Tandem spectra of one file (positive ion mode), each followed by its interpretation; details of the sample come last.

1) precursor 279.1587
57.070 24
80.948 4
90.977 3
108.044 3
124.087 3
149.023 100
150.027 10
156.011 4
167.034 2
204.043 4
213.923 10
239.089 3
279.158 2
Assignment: Ion C16H23O4+, likely [M+H]+ of C16H22O4; structure open. Likely class: Benzene and substituted derivatives. Observed at 149 s.
Chance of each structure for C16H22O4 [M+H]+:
  0.30 Dibutyl phthalate, CCCCOC(=O)c1ccccc1C(=O)OCCCC
  0.06 Diisobutyl phthalate, CC(C)COC(=O)c1ccccc1C(=O)OCC(C)C
  0.64 something else
Peaks:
  279.158 = precursor
  149.023 = C8H5O3+ (loss of C8H18O)
  57.070 = C4H9+

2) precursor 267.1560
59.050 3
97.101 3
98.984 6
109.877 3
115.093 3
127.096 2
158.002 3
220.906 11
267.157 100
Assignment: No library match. Formula: undetermined. Small ions: 97.101 C7H13+, 59.050 C3H7O+. Observed at 151 s.

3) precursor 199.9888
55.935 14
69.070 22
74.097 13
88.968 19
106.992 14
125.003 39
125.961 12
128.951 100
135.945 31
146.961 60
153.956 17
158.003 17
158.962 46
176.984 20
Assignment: Likely inorganic or metal-containing ion. Observed at 151 s.

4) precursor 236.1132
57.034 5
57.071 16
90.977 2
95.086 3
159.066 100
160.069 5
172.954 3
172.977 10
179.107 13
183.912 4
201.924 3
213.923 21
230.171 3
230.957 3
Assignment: Likely triacetin, CC(=O)OCC(COC(C)=O)OC(C)=O (C9H14O6, [M+NH4]+). Observed at 153 s.
Chance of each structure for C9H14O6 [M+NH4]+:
  0.80 triacetin, CC(=O)OCC(COC(C)=O)OC(C)=O
  0.07 1,1-diacetyloxypropan-2-yl acetate, CC(=O)OC(C)C(OC(C)=O)OC(C)=O
  0.03 [1-acetyloxy-3-(2-oxoethoxy)propyl] acetate, CC(=O)OC(CCOCC=O)OC(C)=O
  0.10 something else
Peaks:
  159.066 = C7H11O4+ (loss of C2H7NO2)
  57.071 = C4H9+ (loss of C5H9NO6)
  57.034 = C3H5O+ (loss of C6H13NO5)

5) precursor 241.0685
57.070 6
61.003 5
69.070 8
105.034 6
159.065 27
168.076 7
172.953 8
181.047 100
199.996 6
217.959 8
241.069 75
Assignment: Likely triacetin, CC(=O)OCC(COC(C)=O)OC(C)=O (C9H14O6, [M+Na]+). Observed at 153 s.
Chance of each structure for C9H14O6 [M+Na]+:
  0.79 triacetin, CC(=O)OCC(COC(C)=O)OC(C)=O
  0.06 1,1-diacetyloxypropan-2-yl acetate, CC(=O)OC(C)C(OC(C)=O)OC(C)=O
  0.15 something else
Peaks:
  241.069 = precursor
  181.047 = C7H10NaO4+ (loss of C2H4O2)
  159.065 = C7H11O4+ (loss of C2H3NaO2)
  105.034 = C7H5O+ (loss of C2H9NaO5)
  69.070 = C5H9+ (loss of C4H5NaO6)
  57.070 = C4H9+ (loss of C5H5NaO6)

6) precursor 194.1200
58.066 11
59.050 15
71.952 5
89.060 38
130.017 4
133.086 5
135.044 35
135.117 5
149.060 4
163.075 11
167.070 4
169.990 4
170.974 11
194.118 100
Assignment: Ion C11H16NO2+, likely [M+H]+ of C11H15NO2; structure open. Observed at 154 s.
Peaks:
  194.118 = precursor
  163.075 = C10H11O2+ (loss of CH5N)
  149.060 = C9H9O2+ (loss of C2H7N)
  135.117 = C10H15+ (loss of CHNO2)
  135.044 = C8H7O2+ (loss of C3H9N)
  59.050 = C3H7O+ (loss of C8H9NO)
  58.066 = C3H8N+ (loss of C8H8O2)

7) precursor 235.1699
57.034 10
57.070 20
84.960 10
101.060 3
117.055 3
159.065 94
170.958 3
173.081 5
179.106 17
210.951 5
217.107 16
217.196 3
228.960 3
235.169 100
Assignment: Composition C15H23O2+; not identified further. Observed at 154 s.

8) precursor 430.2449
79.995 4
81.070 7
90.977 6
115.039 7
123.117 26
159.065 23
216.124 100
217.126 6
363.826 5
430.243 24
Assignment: Likely COC(=O)CCC(=O)OCCN1C(C)(C)CC(OC(=O)CCC(=O)OC)CC1(C)C (C21H35NO8, [M+H]+). Likely class: Carboxylic acids and derivatives. Observed at 156 s.
Chance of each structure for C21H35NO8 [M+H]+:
  0.77 COC(=O)CCC(=O)OCCN1C(C)(C)CC(OC(=O)CCC(=O)OC)CC1(C)C
  0.23 something else
Peaks:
  430.243 = precursor
  216.124 = C10H18NO4+
  159.065 = C7H11O4+ (piece *CCOC(=O)CCC(=O)OC)
  123.117 = C9H15+
  115.039 = C5H7O3+ (piece *C(=O)CCC(=O)OC)
  81.070 = C6H9+

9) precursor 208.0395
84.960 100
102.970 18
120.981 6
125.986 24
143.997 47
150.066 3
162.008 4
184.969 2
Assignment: Probably not a sample metabolite as such: calcium adduct ion, CaC7H10N3O2+. Observed at 156 s.

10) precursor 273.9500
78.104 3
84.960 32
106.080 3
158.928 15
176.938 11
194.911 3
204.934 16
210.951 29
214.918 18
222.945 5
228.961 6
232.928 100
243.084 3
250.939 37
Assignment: Likely inorganic or metal-containing ion. Observed at 157 s.

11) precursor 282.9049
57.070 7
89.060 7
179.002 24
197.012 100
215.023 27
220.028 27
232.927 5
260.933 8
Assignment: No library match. Formula: undetermined. Small ions: 57.070 C4H9+. Observed at 159 s.

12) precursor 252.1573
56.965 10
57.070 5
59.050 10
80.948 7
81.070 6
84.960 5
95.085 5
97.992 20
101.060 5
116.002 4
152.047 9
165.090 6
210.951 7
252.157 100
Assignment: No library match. Formula: undetermined. Small ions: 95.085 C7H11+, 81.070 C6H9+, 59.050 C3H7O+, 57.070 C4H9+. Observed at 161 s.

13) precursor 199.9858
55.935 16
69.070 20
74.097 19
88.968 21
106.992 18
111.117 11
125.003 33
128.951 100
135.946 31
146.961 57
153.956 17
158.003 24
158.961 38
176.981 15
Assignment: Likely inorganic or metal-containing ion. Observed at 161 s.

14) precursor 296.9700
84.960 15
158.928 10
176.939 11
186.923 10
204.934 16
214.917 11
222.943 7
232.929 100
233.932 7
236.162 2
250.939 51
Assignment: Likely inorganic or metal-containing ion. Observed at 165 s.

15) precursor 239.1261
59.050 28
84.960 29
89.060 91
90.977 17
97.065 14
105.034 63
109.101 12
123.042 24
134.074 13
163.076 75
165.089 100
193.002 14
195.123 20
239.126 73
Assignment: Best ion formula, uncertain: C11H20NaO4+. Observed at 168 s.
Peaks:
  239.126 = precursor
  165.089 = C8H14NaO2+ (loss of C3H6O2)
  134.074 = C9H10O+•
  123.042 = C5H8NaO2+ (loss of C6H12O2)
  109.101 = C8H13+ (loss of C3H7NaO4)
  105.034 = C7H5O+ (loss of C4H15NaO3)
  97.065 = C6H9O+ (loss of C5H11NaO3)
  89.060 = C4H9O2+ (loss of C7H11NaO2)
  59.050 = C3H7O+ (loss of C8H13NaO3)

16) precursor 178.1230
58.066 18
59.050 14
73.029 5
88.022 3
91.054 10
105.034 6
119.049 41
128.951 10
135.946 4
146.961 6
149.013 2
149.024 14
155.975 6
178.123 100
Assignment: [M]+ of C11H16NO; best candidate, uncertain: trimethyl(phenacyl)azanium, C[N+](C)(C)CC(=O)c1ccccc1. Observed at 169 s.
Chance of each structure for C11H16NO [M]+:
  0.62 trimethyl(phenacyl)azanium, C[N+](C)(C)CC(=O)c1ccccc1
  0.38 something else
Peaks:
  178.123 = precursor
  119.049 = C8H7O+ (loss of C3H9N)
  105.034 = C7H5O+ (loss of C4H11N)
  91.054 = C7H7+ (loss of C4H9NO)
  59.050 = C3H7O+ (loss of C8H9N)
  58.066 = C3H8N+ (loss of C8H8O)

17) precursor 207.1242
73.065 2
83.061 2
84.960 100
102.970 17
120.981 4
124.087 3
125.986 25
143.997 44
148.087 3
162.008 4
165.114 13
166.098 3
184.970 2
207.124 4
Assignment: Best ion formula, uncertain: C10H15N4O+. The call may need more than this one scan. Some main peaks are unassigned, so the spectrum may be mixed. Observed at 169 s.

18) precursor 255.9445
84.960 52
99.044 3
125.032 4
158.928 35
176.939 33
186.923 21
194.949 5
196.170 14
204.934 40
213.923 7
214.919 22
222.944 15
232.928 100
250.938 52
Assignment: Likely inorganic or metal-containing ion. Observed at 170 s.

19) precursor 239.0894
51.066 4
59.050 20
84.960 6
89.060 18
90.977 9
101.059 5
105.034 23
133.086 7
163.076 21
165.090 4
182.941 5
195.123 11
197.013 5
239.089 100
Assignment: [M+Na]+ of C10H16O5; best candidate, uncertain: Lactone G (AA-DEG), O=C1CCCCC(=O)OCCOCCO1. Another ion of the same compound would help confirm this. Observed at 171 s.
Peaks:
  239.089 = precursor
  163.076 = C10H11O2+ (loss of H5NaO3)
  133.086 = C6H13O3+ (loss of C4H3NaO2)
  105.034 = C7H5O+ (loss of C3H11NaO4)
  101.059 = C5H9O2+ (loss of C5H7NaO3)
  89.060 = C4H9O2+ (loss of C6H7NaO3)
  59.050 = C3H7O+ (loss of C7H9NaO4)

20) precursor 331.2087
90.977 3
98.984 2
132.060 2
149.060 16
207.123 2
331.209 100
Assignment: Best ion formula, uncertain: C15H32NaO6+. Another ion of the same compound would help confirm this. Observed at 172 s.

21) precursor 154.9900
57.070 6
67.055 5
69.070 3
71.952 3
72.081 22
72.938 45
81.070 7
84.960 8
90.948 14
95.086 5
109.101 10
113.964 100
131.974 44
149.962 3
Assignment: Probably not a sample metabolite as such: iron adduct ion, FeC4H7N2O+. Observed at 172 s.

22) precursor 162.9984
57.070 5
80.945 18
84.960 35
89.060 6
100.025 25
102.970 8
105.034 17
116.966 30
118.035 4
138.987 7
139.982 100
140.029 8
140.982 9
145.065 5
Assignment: Likely inorganic or metal-containing ion. This scan alone may not settle the call. Observed at 173 s.

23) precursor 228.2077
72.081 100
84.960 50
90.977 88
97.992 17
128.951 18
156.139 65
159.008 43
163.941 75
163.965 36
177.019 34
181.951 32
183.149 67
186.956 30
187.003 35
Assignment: Best ion formula, uncertain: C12H26N3O+. This scan alone may not settle the call. Some main peaks are unassigned, so the spectrum may be mixed. Observed at 173 s.

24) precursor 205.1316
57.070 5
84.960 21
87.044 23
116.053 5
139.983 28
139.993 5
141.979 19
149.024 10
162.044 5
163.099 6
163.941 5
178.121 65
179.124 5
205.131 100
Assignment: Composition C10H18N2NaO+; not identified further. This scan alone may not settle the call. Observed at 174 s.

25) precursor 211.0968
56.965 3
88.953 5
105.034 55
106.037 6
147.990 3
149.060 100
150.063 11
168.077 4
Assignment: Likely 2-(2-Hydroxyethoxy)ethyl benzoate, O=C(OCCOCCO)c1ccccc1 (C11H14O4, [M+H]+). Likely class: Benzene and substituted derivatives. Observed at 174 s.
Chance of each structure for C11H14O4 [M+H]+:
  0.76 2-(2-Hydroxyethoxy)ethyl benzoate, O=C(OCCOCCO)c1ccccc1
  0.24 something else
Peaks:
  149.060 = C9H9O2+ (piece *CCOC(=O)c1ccccc1)
  105.034 = C7H5O+ benzoyl

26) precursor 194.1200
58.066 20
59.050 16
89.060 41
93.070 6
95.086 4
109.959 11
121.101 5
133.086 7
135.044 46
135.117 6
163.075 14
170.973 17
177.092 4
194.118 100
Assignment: Ion C11H16NO2+, likely [M+H]+ of C11H15NO2; structure open. Observed at 176 s.
Chance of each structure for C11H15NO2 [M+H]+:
  0.11 4-[2-(methylamino)propyl]benzoic acid, CNC(C)Cc1ccc(C(=O)O)cc1
  0.89 something else
Peaks:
  194.118 = precursor
  177.092 = C11H13O2+ (loss of NH3)
  163.075 = C10H11O2+ (loss of CH5N)
  135.117 = C10H15+ (loss of CHNO2)
  135.044 = C8H7O2+ (loss of C3H9N)
  121.101 = C9H13+ (loss of C2H3NO2)
  95.086 = C7H11+ (loss of C4H5NO2)
  93.070 = C7H9+ (loss of C4H7NO2)
  59.050 = C3H7O+ (loss of C8H9NO)
  58.066 = C3H8N+ (loss of C8H8O2)

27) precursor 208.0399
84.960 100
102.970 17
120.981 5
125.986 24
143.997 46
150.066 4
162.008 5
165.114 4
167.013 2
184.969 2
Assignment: Probably not a sample metabolite as such: calcium adduct ion, CaC7H10N3O2+. Observed at 176 s.

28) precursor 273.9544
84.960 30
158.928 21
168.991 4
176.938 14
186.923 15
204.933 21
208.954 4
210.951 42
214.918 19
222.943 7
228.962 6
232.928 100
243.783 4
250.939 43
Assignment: Likely inorganic or metal-containing ion. Observed at 177 s.

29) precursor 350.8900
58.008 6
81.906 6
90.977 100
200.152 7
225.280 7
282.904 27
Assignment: Likely inorganic or metal-containing ion. Observed at 178 s.

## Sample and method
MS platform: Q Exactive
Run type: medium control
Material: water
Data set: ONR RatStudy
Tags: Sleep Deprivation
